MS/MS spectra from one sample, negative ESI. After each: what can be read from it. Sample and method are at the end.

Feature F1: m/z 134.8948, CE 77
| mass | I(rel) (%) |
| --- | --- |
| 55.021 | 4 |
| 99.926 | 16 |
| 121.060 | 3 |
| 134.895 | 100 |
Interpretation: Reads as inorganic or metal-containing ion. A better scan would help confirm this. Confidence 0.78. RT = 18.6 min

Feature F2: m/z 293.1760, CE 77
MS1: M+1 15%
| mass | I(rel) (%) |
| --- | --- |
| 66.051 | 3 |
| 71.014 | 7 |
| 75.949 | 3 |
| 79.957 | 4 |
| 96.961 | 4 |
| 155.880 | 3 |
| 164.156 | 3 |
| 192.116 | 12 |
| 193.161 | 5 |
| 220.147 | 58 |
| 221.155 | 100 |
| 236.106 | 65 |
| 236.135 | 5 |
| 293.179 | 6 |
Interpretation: Likely CC(C)(C)C1=CC(O)(CCC(=O)O)C=C(C(C)(C)C)C1=O or a close isomer (C17H26O4, [M-H]-). Class: Prenol lipids. Confidence 0.81. RT = 18.6 min.
Peak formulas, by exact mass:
  71.014 C3H3O2-
  192.116 C12H16O2-•
  193.161 C13H21O- loss of C4H4O3
  220.147 C14H20O2-•
  221.155 C14H21O2- loss of C3H4O2
  236.106 C13H16O4-•
  293.179 C17H25O4- (precursor)
Possible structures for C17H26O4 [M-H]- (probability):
  CC(C)(C)C1=CC(O)(CCC(=O)O)C=C(C(C)(C)C)C1=O (43%)
  none of these (57%)

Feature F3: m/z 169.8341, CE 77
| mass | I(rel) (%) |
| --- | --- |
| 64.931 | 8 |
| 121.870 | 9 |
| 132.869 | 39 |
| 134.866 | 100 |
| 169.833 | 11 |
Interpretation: Reads as inorganic or metal-containing ion. Confidence 0.65. RT = 18.6 min

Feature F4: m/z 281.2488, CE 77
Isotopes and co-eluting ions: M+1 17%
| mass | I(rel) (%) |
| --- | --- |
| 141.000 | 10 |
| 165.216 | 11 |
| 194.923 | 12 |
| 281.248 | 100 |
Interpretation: Ion formula C18H33O2-; adduct and structure open. RT = 18.6 min

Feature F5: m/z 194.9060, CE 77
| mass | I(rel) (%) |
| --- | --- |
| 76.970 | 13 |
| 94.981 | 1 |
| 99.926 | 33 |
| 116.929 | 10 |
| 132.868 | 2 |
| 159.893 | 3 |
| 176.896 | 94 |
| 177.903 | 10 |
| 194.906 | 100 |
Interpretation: Reads as inorganic or metal-containing ion. Confidence 0.80. RT = 18.6 min

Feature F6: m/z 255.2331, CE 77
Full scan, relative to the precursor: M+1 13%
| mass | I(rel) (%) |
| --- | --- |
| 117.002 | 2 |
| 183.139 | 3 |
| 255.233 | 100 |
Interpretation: Ion formula C16H31O2-; adduct and structure open. A better scan would help confirm this. Confidence 0.90. RT = 18.6 min.
Peak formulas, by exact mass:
  183.139 C11H19O2- loss of C5H12
  255.233 C16H31O2- (precursor)
Possible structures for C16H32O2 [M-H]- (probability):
  Palmitic acid, CCCCCCCCCCCCCCCC(=O)O (29%)
  none of these (71%)

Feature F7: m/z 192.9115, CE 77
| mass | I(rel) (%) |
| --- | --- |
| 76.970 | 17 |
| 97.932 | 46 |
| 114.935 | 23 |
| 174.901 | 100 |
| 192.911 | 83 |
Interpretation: Reads as inorganic or metal-containing ion. A better scan would help confirm this. Confidence 0.78. RT = 18.6 min

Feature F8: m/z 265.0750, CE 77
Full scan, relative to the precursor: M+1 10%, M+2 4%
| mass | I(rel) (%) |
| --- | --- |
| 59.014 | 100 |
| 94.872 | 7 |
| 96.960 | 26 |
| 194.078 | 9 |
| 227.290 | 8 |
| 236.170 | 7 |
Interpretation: Ion formula probably C10H17O6S-. Confidence 0.74. RT = 18.7 min.
Peak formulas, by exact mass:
  59.014 C2H3O2-
  96.960 HO4S- loss of C10H16O2

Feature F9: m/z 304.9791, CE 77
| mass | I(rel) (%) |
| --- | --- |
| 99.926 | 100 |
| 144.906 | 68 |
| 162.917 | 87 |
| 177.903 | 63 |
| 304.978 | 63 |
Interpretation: Reads as inorganic or metal-containing ion. Confidence 0.80. RT = 18.7 min

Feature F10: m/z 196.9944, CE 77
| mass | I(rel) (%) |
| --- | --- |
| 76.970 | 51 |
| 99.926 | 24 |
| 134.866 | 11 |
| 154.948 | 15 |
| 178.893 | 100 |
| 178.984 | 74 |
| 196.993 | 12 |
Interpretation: Reads as inorganic or metal-containing ion. Confidence 0.80. The spectrum may be mixed. RT = 18.7 min

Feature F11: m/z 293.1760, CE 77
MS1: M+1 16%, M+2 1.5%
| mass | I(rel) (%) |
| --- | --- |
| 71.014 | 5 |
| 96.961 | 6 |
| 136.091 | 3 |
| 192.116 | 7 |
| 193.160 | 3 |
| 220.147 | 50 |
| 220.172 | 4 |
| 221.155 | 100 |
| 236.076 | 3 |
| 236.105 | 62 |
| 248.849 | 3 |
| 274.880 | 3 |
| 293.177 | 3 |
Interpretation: Likely CC(C)(C)C1=CC(O)(CCC(=O)O)C=C(C(C)(C)C)C1=O or a close isomer (C17H26O4, [M-H]-). Class: Prenol lipids. Confidence 0.81. RT = 18.7 min.
Peak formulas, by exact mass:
  71.014 C3H3O2-
  220.147 C14H20O2-•
  221.155 C14H21O2- loss of C3H4O2
  236.105 C13H16O4-•
  293.177 C17H25O4- (precursor)
Possible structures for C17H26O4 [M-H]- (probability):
  CC(C)(C)C1=CC(O)(CCC(=O)O)C=C(C(C)(C)C)C1=O (44%)
  none of these (56%)

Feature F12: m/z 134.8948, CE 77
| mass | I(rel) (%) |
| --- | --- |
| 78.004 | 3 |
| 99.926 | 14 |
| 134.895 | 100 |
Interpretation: Reads as inorganic or metal-containing ion. A better scan would help confirm this. Confidence 0.78. RT = 18.7 min

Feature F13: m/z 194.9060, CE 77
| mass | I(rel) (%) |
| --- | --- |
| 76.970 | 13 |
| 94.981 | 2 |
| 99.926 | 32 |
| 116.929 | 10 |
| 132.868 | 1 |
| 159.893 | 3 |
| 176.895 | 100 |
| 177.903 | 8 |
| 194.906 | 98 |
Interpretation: Reads as inorganic or metal-containing ion. Confidence 0.80. RT = 18.7 min

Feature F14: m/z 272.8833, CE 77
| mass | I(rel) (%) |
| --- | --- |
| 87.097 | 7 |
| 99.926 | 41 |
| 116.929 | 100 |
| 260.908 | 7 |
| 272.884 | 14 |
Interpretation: Reads as inorganic or metal-containing ion. Confidence 0.65. RT = 18.7 min

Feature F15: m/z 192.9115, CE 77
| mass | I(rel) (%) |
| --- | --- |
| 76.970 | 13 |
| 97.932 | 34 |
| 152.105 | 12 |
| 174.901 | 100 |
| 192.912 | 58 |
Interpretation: Reads as inorganic or metal-containing ion. A better scan would help confirm this. Confidence 0.78. RT = 18.7 min

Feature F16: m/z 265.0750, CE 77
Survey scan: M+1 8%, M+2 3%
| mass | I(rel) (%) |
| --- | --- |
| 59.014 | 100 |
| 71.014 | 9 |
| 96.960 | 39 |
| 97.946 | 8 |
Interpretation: Ion formula probably C10H17O6S-. Confidence 0.80. RT = 18.7 min.
Peak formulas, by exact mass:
  59.014 C2H3O2-
  71.014 C3H3O2- loss of C7H14O4S
  96.960 HO4S- loss of C10H16O2

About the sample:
MS platform: Thermo Orbitrap Exploris 240
Run type: pooled QC
Run details: material: Bacterial cells
Project: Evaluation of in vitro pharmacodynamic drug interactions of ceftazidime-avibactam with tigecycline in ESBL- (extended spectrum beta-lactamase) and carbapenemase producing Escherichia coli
